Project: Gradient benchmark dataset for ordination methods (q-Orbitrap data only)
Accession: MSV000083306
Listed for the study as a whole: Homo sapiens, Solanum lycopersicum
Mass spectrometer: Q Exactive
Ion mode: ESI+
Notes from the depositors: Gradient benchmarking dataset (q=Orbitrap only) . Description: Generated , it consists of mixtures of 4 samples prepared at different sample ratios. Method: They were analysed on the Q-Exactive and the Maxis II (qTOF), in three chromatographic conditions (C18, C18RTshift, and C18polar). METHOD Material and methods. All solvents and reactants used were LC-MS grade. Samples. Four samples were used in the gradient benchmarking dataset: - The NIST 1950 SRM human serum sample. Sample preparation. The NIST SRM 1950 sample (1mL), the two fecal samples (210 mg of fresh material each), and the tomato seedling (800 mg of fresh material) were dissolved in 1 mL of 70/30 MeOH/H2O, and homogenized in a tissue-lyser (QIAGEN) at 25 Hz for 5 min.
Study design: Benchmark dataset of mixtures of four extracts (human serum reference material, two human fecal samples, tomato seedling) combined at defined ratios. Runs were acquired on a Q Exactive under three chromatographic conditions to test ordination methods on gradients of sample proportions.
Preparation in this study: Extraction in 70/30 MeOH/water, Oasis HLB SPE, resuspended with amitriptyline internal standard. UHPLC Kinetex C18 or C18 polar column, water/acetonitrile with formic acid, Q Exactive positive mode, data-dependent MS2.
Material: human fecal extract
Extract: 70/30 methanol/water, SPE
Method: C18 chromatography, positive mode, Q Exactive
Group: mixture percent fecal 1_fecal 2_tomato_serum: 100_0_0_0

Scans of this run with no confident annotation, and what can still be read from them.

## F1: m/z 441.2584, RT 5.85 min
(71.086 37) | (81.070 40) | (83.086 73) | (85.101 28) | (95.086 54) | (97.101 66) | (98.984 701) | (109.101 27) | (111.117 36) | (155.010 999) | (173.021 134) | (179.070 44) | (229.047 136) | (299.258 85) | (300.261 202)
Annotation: Low-mass fragments fit 97.101 C7H13+, 95.086 C7H11+, 83.086 C6H11+.

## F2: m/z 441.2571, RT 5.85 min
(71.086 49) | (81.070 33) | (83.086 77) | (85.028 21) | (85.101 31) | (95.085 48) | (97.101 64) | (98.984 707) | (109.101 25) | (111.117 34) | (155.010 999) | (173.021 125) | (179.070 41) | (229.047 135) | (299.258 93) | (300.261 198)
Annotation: Low-mass fragments fit 97.101 C7H13+, 83.086 C6H11+.

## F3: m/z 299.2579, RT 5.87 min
(71.086 295) C5H11+ | (79.054 46) C6H7+ | (81.034 52) C5H5O+ | (81.070 320) C6H9+ | (83.086 198) C6H11+ | (85.101 202) C6H13+ | (91.054 45) C7H7+ | (93.070 103) C7H9+ | (95.085 377) C7H11+ | (97.101 157) C7H13+ | (103.075 33) C5H11O2+ (loss of C13H24O) | (105.070 56) C8H9+ (loss of C10H26O3) | (107.086 66) C8H11+ (loss of C10H24O3) | (109.101 166) C8H13+ (loss of C10H22O3) | (111.117 95) C8H15+ (loss of C10H20O3) | (119.086 54) C9H11+ (loss of C9H24O3) | (121.101 72) | (123.117 127) | (131.086 50) C10H11+ (loss of C8H24O3) | (133.101 76) | (135.117 53) | (137.132 38) C10H17+ (loss of C8H18O3) | (141.127 33) C9H17O+ (loss of C9H18O2) | (145.101 31) C11H13+ (loss of C7H22O3) | (147.117 56) C11H15+ (loss of C7H20O3) | (161.132 37) C12H17+ (loss of C6H18O3) | (185.133 35) | (239.143 38) | (243.233 30) | (245.226 75) C18H29+ (loss of 3 H2O) | (252.268 140) | (253.273 125) | (263.238 65) | (268.998 46) | (285.029 30) | (299.259 999) C18H35O3+ precursor
Annotation: Tentatively the lipid MG 15:0 (C18H36O4, [M+H-H2O]+).

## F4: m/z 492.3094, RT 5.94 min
(79.054 95) C6H7+ | (81.070 372) C6H9+ | (83.085 123) C6H11+ | (91.054 126) C7H7+ | (93.070 308) C7H9+ | (95.085 236) C7H11+ | (105.070 191) C8H9+ | (107.085 324) C8H11+ | (109.101 138) C8H13+ | (119.085 194) C9H11+ | (121.101 352) | (133.101 314) | (135.117 313) | (136.039 267) C7H6NO2+ | (145.101 253) C11H13+ | (147.117 243) C11H15+ | (149.132 235) C11H17+ | (152.034 92) C7H6NO3+ | (154.050 176) C7H8NO3+ | (159.117 276) C12H15+ | (161.132 330) C12H17+ | (163.112 96) C11H15O+ | (165.091 158) C10H13O2+ | (175.148 230) C13H19+ | (177.127 148) C12H17O+ | (178.050 165) C9H8NO3+ | (189.164 140) C14H21+ | (201.163 518) C15H21+ | (215.179 330) C16H23+ | (218.081 221) C12H12NO3+ | (229.158 103) C16H21O+ | (236.091 613) C12H14NO4+ | (321.257 185) C24H33+ (loss of C7H9NO4) | (339.268 493) C24H35O+ (loss of C7H7NO3) | (474.319 209) | (492.310 999) C31H42NO4+ precursor
Annotation: C31H42NO4+; most likely C31H45NO6 as [M+H-2H2O]+. No structure assigned.
Ranked candidates for C31H45NO6 [M+H-2H2O]+: 12% CC(CCC(=O)Nc1ccc(O)c(C(=O)O)c1)C1CCC2C3CCC4CC(O)CCC4(C)C3CC(O)C12C (in silico) | 5% CC(CCC(=O)Nc1ccc(O)c(C(=O)O)c1)C1CCC2C3C(O)CC4CC(O)CCC4(C)C3CCC12C | 83% none of these

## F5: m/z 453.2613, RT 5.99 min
(71.086 132) C5H11+ | (79.054 34) | (81.034 35) | (81.070 222) C6H9+ | (83.086 89) C6H11+ | (85.101 127) C6H13+ | (93.070 39) | (95.049 21) | (95.085 262) C7H11+ | (97.101 53) C7H13+ | (98.984 294) H4O4P+ | (101.060 23) | (107.085 55) C8H11+ | (109.101 123) C8H13+ | (111.117 49) C8H15+ | (119.086 59) C9H11+ | (121.101 28) | (123.117 53) | (133.101 28) | (135.117 33) | (137.000 31) | (137.132 29) | (143.070 25) | (145.101 34) | (147.116 30) | (155.010 480) C3H8O5P+ | (159.117 30) | (165.091 21) | (189.163 42) C14H21+ | (201.164 30) | (299.258 999) C18H35O3+ (loss of C3H7O5P) | (381.318 23) | (407.331 25) | (435.251 140) C21H40O7P+ (loss of H2O) | (435.324 26)
Annotation: Tentative composition C21H42O8P+.

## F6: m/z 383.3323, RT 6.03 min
(79.054 106) C6H7+ | (81.070 594) C6H9+ | (83.086 182) C6H11+ | (91.054 115) C7H7+ | (93.070 285) C7H9+ | (95.086 612) C7H11+ | (105.070 246) C8H9+ | (107.085 334) C8H11+ | (109.101 451) C8H13+ | (111.080 76) C7H11O+ | (119.085 261) C9H11+ | (121.101 255) | (123.116 109) | (131.085 83) C10H11+ | (133.101 235) | (135.117 333) | (145.101 152) C11H13+ | (147.117 287) C11H15+ | (149.132 218) C11H17+ | (159.117 131) C12H15+ | (161.132 236) C12H17+ | (163.148 128) C12H19+ | (173.133 113) C13H17+ | (175.148 160) C13H19+ | (187.148 88) C14H19+ (loss of C13H24O) | (189.163 71) C14H21+ (loss of C13H22O) | (201.163 88) C15H21+ (loss of C12H22O) | (215.180 152) C16H23+ (loss of C11H20O) | (229.195 77) C17H25+ (loss of C10H18O) | (243.210 75) | (255.211 154) C19H27+ (loss of C8H16O) | (257.227 75) C19H29+ (loss of C8H14O) | (273.221 96) C19H29O+ (loss of C8H14) | (287.273 97) C21H35+ (loss of C6H8O) | (365.320 241) C27H41+ (loss of H2O) | (383.331 999) C27H43O+ precursor
Annotation: Tentative composition C27H43O+. A better scan would help confirm this.

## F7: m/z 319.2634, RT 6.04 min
(79.054 363) C6H7+ | (81.034 184) C5H5O+ | (81.070 781) C6H9+ | (87.044 183) C4H7O2+ | (91.054 263) C7H7+ | (93.070 519) C7H9+ | (95.049 258) C6H7O+ | (95.086 698) C7H11+ | (105.070 252) C8H9+ | (107.049 108) C7H7O+ | (107.085 308) C8H11+ | (109.101 275) C8H13+ | (113.060 552) C6H9O2+ | (119.085 224) C9H11+ | (121.101 363) | (123.117 234) | (131.085 148) C10H11+ (loss of C11H24O2) | (133.101 188) | (135.044 558) C8H7O2+ (loss of C13H28) | (135.117 183) | (137.060 178) C8H9O2+ (loss of C13H26) | (145.101 149) C11H13+ (loss of C10H22O2) | (147.117 166) C11H15+ (loss of C10H20O2) | (149.132 140) C11H17+ (loss of C10H18O2) | (161.132 134) C12H17+ (loss of C9H18O2) | (163.039 999) | (163.148 117) C12H19+ (loss of C9H16O2) | (175.148 125) C13H19+ (loss of C8H16O2) | (177.055 149) | (195.065 482) | (245.227 221) C18H29+ (loss of C3H6O2) | (259.169 691) | (283.242 127) C21H31+ (loss of 2 H2O) | (287.164 331) | (301.252 244) C21H33O+ (loss of H2O) | (319.263 387) C21H35O2+ precursor
Annotation: Ion formula C21H35O2+; adduct and structure open.
Ranked candidates: 17% 3alpha-hydroxy-5alpha-pregnan-20-one, CC(=O)C1CCC2C3CCC4CC(O)CCC4(C)C3CCC12C as [M+H]+ | 3% 2-(8-hydroxy-7-oxooct-5-enyl)-3-octylcyclopentan-1-one, CCCCCCCCC1CCC(=O)C1CCCCC=CC(=O)CO as [M+H-H2O]+ | 80% none of these

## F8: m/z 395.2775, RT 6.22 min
(71.086 98) C5H11+ | (79.054 110) C6H7+ | (81.070 226) C6H9+ | (91.054 101) C7H7+ | (93.070 219) C7H9+ | (95.049 47) C6H7O+ | (95.085 142) C7H11+ | (97.065 81) C6H9O+ | (99.081 113) C6H11O+ | (105.070 76) C8H9+ | (107.086 113) C8H11+ | (109.101 57) C8H13+ | (111.080 82) C7H11O+ | (117.070 49) C9H9+ | (119.085 57) C9H11+ | (121.065 38) C8H9O+ | (121.101 59) | (131.085 86) C10H11+ | (133.101 89) | (135.117 120) | (145.101 41) C11H13+ | (147.117 41) C11H15+ | (149.133 79) C11H17+ | (155.070 37) C8H11O3+ | (159.117 85) C12H15+ | (161.133 36) C12H17+ | (177.127 65) C12H17O+ | (185.132 92) C14H17+ | (203.142 32) | (308.170 77) | (317.247 178) C21H33O2+ (loss of C2H6O3) | (335.257 80) C21H35O3+ (loss of C2H4O2) | (353.173 41) | (354.175 393) | (377.268 251) C23H37O4+ (loss of H2O) | (395.277 999) C23H39O5+ precursor
Annotation: Tentative composition C23H39O5+. A better scan would help confirm this.
